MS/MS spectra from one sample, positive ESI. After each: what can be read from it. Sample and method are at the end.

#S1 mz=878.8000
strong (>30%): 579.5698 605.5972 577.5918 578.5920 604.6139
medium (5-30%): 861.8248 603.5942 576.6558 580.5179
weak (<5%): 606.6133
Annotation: Tentative composition C55H106NO6+. tR 4414 s.

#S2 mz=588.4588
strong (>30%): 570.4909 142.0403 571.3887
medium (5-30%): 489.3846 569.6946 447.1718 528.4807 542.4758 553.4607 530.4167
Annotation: Tentative composition C36H62NO5+. This scan alone may not settle the call. tR 4415 s.

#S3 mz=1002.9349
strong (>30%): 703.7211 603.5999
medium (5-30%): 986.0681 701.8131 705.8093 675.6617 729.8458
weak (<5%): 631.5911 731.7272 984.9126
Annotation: Tentative composition C64H124NO6+. tR 4422 s.

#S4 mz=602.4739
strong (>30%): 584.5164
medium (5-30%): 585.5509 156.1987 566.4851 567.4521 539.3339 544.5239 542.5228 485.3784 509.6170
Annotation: Tentative composition C37H64NO5+. This scan alone may not settle the call. Much of the strong signal is not assigned to this ion. tR 4423 s.

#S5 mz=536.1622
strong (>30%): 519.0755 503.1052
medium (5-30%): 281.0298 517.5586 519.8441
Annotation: Reads as siloxane background ion. This scan alone may not settle the call. tR 4424 s.

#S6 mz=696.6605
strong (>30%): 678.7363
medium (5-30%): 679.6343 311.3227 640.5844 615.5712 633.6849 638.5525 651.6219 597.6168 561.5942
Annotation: Tentative composition C47H86NO2+. tR 4426 s.

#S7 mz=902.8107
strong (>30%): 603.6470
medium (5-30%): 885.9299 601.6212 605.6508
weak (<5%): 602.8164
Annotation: Ion formula C57H108NO6+; adduct and structure open. This scan alone may not settle the call. tR 4431 s.

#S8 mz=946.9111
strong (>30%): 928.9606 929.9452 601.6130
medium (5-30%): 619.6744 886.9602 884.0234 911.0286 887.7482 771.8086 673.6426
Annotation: Tentative composition C61H120NO5+. tR 4433 s.

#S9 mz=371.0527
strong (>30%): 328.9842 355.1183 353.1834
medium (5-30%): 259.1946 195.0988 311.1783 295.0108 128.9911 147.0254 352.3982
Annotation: Reads as metal adduct ion. This scan alone may not settle the call. tR 4436 s.

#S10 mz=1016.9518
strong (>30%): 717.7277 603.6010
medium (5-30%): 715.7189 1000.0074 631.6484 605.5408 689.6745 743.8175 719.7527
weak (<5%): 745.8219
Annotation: Tentative composition C65H126NO6+. tR 4437 s.

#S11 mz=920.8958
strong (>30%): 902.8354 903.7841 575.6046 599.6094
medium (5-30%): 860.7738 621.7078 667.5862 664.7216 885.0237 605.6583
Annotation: Tentative composition C59H118NO5+. tR 4438 s.

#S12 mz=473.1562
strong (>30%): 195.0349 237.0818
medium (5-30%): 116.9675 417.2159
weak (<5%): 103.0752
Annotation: Ranked ion formulas (unconfirmed): C20H29N2O9S+ 0.12. tR 4442 s.

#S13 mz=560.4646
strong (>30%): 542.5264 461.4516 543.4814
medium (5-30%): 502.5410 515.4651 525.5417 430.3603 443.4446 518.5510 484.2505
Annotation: Tentative composition C35H62NO4+. This scan alone may not settle the call. Much of the strong signal is not assigned to this ion. tR 4448 s.

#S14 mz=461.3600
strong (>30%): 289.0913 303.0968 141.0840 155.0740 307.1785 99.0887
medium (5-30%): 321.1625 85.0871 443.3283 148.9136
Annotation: Ion formula C29H49O4+; adduct and structure open. This scan alone may not settle the call. Much of the strong signal is not assigned to this ion. tR 4450 s.

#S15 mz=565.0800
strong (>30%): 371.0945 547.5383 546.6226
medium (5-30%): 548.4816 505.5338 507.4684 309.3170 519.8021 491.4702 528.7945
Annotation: Tentative composition C16H27N2O16P2+. tR 4453 s.

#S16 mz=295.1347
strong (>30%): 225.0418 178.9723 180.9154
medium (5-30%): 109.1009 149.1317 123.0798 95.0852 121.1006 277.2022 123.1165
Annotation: Low-mass fragments fit 149.1317 C11H17+, 123.1165 C9H15+, 123.0798 C8H11O+, 121.1006 C9H13+, 109.1009 C8H13+, 95.0852 C7H11+. tR 4453 s.

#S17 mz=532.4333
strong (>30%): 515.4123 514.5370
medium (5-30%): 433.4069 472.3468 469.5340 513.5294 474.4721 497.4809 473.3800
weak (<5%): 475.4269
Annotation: Tentative composition C33H58NO4+. tR 4462 s.

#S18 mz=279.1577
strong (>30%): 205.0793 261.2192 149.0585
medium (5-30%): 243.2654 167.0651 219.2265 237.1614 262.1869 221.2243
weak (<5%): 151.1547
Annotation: Tentative composition C16H23O4+. Much of the strong signal is not assigned to this ion. tR 4463 s.

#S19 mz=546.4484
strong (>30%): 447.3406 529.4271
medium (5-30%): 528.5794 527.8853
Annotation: Tentative composition C34H60NO4+. This scan alone may not settle the call. Much of the strong signal is not assigned to this ion. tR 4466 s.

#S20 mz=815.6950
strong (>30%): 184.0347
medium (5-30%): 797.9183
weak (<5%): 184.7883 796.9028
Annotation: Tentative composition C47H96N2O6P+. Much of the strong signal is not assigned to this ion. tR 4467 s.

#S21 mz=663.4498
strong (>30%): 495.2637 [C30H40O4P+] 551.3259 [C34H48O4P+]
medium (5-30%): 607.3887 [C38H56O4P+] 439.2014 [C26H32O4P+]
Annotation: [M+H]+ of C42H63O4P, probably Tris(2,4-di-tert-butylphenyl)phosphate, CC(C)(C)c1ccc(OP(=O)(Oc2ccc(C(C)(C)C)cc2C(C)(C)C)Oc2ccc(C(C)(C)C)cc2C(C)(C)C)c(C(C)(C)C)c1. Likely class: Organic phosphoric acids and derivatives. tR 4468 s.
Candidates for C42H63O4P [M+H]+, with the chance of each: Tris(2,4-di-tert-butylphenyl)phosphate, CC(C)(C)c1ccc(OP(=O)(Oc2ccc(C(C)(C)C)cc2C(C)(C)C)Oc2ccc(C(C)(C)C)cc2C(C)(C)C)c(C(C)(C)C)c1: 80%; tris(3,5-ditert-butylphenyl) phosphate, CC(C)(C)c1cc(OP(=O)(Oc2cc(C(C)(C)C)cc(C(C)(C)C)c2)Oc2cc(C(C)(C)C)cc(C(C)(C)C)c2)cc(C(C)(C)C)c1: 4%; not listed: 16%

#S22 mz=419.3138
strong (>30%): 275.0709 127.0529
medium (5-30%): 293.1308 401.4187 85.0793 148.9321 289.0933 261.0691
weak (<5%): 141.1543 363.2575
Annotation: Ion formula C26H43O4+; adduct and structure open. This scan alone may not settle the call. Much of the strong signal is not assigned to this ion. tR 4471 s.

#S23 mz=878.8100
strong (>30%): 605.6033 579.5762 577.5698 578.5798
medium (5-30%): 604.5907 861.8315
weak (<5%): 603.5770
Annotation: Ion formula C55H108NO6+; adduct and structure open. This scan alone may not settle the call. tR 4480 s.

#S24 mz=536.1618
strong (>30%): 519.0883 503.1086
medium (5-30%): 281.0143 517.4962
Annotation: Reads as siloxane background ion. This scan alone may not settle the call. tR 4489 s.

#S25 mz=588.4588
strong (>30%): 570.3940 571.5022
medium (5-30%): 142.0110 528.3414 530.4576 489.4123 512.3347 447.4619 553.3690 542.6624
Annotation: Tentative composition C36H62NO5+. This scan alone may not settle the call. Much of the strong signal is not assigned to this ion. tR 4490 s.

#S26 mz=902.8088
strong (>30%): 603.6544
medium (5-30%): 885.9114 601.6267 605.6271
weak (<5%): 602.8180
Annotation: Tentative composition C57H108NO6+. This scan alone may not settle the call. tR 4496 s.

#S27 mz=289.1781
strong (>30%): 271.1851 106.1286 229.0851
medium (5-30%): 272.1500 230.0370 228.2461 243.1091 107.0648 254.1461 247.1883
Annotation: Tentative composition C18H25O3+. This scan alone may not settle the call. Much of the strong signal is not assigned to this ion. tR 4501 s.

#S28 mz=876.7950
strong (>30%): 577.5900 [C39H77O2+] 603.5879
medium (5-30%): 859.8239 575.5800 605.6646
weak (<5%): 579.5834
Annotation: Likely formula C55H102O6 ([M+NH4]+, ion C55H106NO6+). Likely class: Glycerolipids. This scan alone may not settle the call. tR 4505 s.

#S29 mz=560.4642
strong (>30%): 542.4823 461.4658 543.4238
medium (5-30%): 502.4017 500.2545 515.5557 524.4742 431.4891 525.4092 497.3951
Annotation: Ion formula C35H62NO4+; adduct and structure open. This scan alone may not settle the call. Much of the strong signal is not assigned to this ion. tR 4515 s.

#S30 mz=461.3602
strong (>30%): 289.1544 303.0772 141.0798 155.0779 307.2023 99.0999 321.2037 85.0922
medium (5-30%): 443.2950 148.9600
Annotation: Ion formula C29H49O4+; adduct and structure open. This scan alone may not settle the call. Much of the strong signal is not assigned to this ion. tR 4517 s.

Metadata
Species: Mus musculus
Acquired on: LTQ Orbitrap Velos
Run details: time: 4 days; material: lung; method: lipidomics LC-MS/MS positive mode, LTQ Orbitrap Velos
Dataset: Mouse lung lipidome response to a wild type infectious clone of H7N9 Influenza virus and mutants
